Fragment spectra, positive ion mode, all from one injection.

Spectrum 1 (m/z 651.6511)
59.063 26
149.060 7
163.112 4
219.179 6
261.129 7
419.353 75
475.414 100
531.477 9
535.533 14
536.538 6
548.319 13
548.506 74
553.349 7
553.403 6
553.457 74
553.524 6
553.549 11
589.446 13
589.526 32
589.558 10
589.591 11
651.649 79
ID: Likely inorganic or metal-containing ion. A better scan would help confirm this. RT = 8.2 min

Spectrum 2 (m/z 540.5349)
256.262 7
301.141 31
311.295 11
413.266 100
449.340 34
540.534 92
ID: Best ion formula, uncertain: C34H70NO3+. A better scan would help confirm this. Some main peaks are unassigned, so the spectrum may be mixed. RT = 8.1 min

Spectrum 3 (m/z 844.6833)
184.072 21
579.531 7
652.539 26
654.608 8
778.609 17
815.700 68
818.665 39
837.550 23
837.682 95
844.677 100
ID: Best ion formula, uncertain: C48H95NO8P+. A better scan would help confirm this. RT = 8.2 min

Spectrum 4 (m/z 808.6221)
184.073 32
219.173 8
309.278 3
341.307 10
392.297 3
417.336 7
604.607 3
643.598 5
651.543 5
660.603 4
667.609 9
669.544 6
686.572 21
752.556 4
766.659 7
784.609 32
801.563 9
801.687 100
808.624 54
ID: Best ion formula, uncertain: C47H87NO7P+. Some main peaks are unassigned, so the spectrum may be mixed. RT = 7.9 min

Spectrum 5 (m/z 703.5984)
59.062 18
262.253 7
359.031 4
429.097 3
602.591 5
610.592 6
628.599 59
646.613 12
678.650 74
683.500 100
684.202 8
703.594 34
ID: Ion formula C43H79N2O5+; adduct and structure open. Another ion of the same compound would help confirm this. Some main peaks are unassigned, so the spectrum may be mixed. RT = 8.1 min

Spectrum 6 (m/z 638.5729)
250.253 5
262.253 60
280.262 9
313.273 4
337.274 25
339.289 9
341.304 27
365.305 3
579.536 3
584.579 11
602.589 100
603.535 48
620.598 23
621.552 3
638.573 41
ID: Ion formula C39H76NO5+; adduct and structure open. Likely class: Glycerolipids. RT = 8.1 min.
Peaks: 638.573 C39H76NO5+ precursor; 603.535 C39H71O4+; 341.304 C21H41O3+; 339.289 C21H39O3+; 337.274 C21H37O3+; 313.273 C19H37O3+; 280.262 C18H34NO+; 262.253 C18H32N+; 250.253 C17H32N+

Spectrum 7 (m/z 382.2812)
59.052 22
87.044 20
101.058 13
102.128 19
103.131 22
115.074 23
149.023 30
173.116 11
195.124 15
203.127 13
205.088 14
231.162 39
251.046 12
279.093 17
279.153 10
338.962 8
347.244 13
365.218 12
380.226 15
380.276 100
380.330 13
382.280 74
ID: Neutral losses: H2O + NH3 to 347.244. Fragments with one fitting formula: 102.128 C6H16N+, 87.044 C4H7O2+. RT = 8.1 min

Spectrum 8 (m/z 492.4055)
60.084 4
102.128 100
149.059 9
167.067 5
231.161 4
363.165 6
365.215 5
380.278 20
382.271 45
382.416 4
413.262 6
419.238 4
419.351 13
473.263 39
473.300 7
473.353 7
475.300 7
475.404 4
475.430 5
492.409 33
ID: Best ion formula, uncertain: C30H54NO4+. A better scan would help confirm this. RT = 8.1 min.
Structure candidates for C30H53NO4 [M+H]+, most likely first: 11% CCCCCCNC(=O)CCC(C)C1CCC2C3C(O)CC4CC(O)CCC4(C)C3CC(O)C12C; 3% CCCCCCNC(=O)CCC(C)C1CCC2C3C(O)C(O)C4CC(O)CCC4(C)C3CCC12C (in silico); 86% not listed
Peaks: 492.409 C30H54NO4+ precursor; 419.351 C27H47O3+; 380.278 C22H38NO4+; 149.059 C9H9O2+; 102.128 C6H16N+

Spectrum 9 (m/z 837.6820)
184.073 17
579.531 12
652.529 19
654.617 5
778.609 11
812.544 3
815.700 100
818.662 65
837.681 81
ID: Best ion formula, uncertain: C47H95N2NaO6P+. RT = 8.2 min.
Peaks: 837.681 C47H95N2NaO6P+ precursor; 778.609 C44H86NNaO6P+

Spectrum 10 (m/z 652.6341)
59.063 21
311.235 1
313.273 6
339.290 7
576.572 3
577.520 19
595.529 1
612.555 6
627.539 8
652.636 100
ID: Likely inorganic or metal-containing ion. A better scan would help confirm this. RT = 7.9 min

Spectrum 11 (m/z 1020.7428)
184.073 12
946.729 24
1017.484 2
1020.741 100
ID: Best ion formula, uncertain: C62H103NO8P+. A better scan would help confirm this. RT = 8.2 min

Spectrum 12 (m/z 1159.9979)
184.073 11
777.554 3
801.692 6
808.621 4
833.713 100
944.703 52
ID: Best ion formula, uncertain: C70H136NaO10+. Another ion of the same compound would help confirm this. RT = 7.9 min

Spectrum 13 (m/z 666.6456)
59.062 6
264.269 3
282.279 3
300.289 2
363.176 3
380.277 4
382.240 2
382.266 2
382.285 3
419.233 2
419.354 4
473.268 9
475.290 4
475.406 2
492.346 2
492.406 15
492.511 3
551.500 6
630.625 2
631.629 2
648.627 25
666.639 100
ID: Likely inorganic or metal-containing ion. A better scan would help confirm this. RT = 8.2 min

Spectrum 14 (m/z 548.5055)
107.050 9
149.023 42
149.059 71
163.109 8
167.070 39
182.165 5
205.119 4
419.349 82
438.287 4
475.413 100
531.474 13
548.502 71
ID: [M+NH4]+ of C35H62O3; probably Irganox 1076, CCCCCCCCCCCCCCCCCCOC(=O)CCc1cc(C(C)(C)C)c(O)c(C(C)(C)C)c1 or a near isomer. Likely class: Fatty Acyls. RT = 8.2 min.
Structure candidates for C35H62O3 [M+NH4]+, most likely first: 76% Irganox 1076, CCCCCCCCCCCCCCCCCCOC(=O)CCc1cc(C(C)(C)C)c(O)c(C(C)(C)C)c1; 3% octadecyl 3-(2,3-ditert-butyl-4-hydroxyphenyl)propanoate, CCCCCCCCCCCCCCCCCCOC(=O)CCc1ccc(O)c(C(C)(C)C)c1C(C)(C)C; 21% not listed
Peaks: 548.502 C35H66NO3+ precursor; 531.474 C35H63O3+; 475.413 C31H55O3+; 419.349 C27H47O3+; 167.070 C9H11O3+; 149.059 C9H9O2+; 107.050 C7H7O+

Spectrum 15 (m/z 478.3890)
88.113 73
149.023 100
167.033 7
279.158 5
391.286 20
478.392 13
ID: Best ion formula, uncertain: C29H52NO4+. RT = 8.1 min.
Peaks: 478.392 C29H52NO4+ precursor; 391.286 C24H39O4+; 279.158 C16H23O4+; 167.033 C8H7O4+; 149.023 C8H5O3+; 88.113 C5H14N+

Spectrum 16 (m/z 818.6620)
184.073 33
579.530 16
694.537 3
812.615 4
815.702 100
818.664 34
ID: Best ion formula, uncertain: C46H93NO8P+. Some main peaks are unassigned, so the spectrum may be mixed. RT = 8.2 min

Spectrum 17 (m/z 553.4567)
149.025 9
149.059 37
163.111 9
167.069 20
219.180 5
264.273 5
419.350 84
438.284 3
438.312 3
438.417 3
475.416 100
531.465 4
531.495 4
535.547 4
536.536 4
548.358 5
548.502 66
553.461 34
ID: [M+Na]+ of C35H62O3; probably Irganox 1076, CCCCCCCCCCCCCCCCCCOC(=O)CCc1cc(C(C)(C)C)c(O)c(C(C)(C)C)c1 or a near isomer. Likely class: Fatty Acyls. Another ion of the same compound would help confirm this. RT = 8.2 min.
Peaks: 553.461 C35H62NaO3+ precursor; 475.416 C31H55O3+; 167.069 C7H12NaO3+; 163.111 C11H15O+; 149.059 C9H9O2+

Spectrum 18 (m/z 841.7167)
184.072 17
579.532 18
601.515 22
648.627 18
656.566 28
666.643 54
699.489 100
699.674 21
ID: Best ion formula, uncertain: C49H98N2O6P+. RT = 8.2 min

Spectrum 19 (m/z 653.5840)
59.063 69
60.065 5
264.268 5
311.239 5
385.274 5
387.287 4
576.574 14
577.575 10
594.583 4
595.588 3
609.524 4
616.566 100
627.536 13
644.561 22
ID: Likely inorganic or metal-containing ion. RT = 7.9 min

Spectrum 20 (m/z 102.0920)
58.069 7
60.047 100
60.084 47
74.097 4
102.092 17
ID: Best ion formula, uncertain: C5H12NO+. RT = 8.0 min

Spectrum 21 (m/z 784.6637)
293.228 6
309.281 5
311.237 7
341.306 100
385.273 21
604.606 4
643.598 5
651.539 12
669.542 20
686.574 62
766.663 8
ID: Likely the lipid HexCer 40:1;O2 (C46H89NO8, [M+H]+). A better scan would help confirm this. RT = 7.9 min.
Peaks: 686.574 C43H76NO5+; 651.539 C39H73NO6+•; 643.598 C43H79O3+; 385.273 C25H37O3+; 341.306 C21H41O3+; 311.237 C22H31O+

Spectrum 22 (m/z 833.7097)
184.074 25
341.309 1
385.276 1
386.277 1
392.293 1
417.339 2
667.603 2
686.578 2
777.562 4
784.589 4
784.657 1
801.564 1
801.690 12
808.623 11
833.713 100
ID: Likely formula C47H97N2O7P ([M+H]+, ion C47H98N2O7P+). RT = 7.9 min

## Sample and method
Sample origin: Mus musculus
Method: QTOF positive mode
Sex: female
Material: retinal tissue
Time: 1 year old
Genotype: ABCA1/ABCG1 double knockout, macrophage specific (LysM Cre)
Project: Metabolomics Workbench ST000681 - GNPS - Retinal tissue knockout to study efflux of cholesterol (AGCA1/G1 double KO - TY and LysM cre)
Keywords: Metabolomics Workbench, ST000681, MS analysis
MassIVE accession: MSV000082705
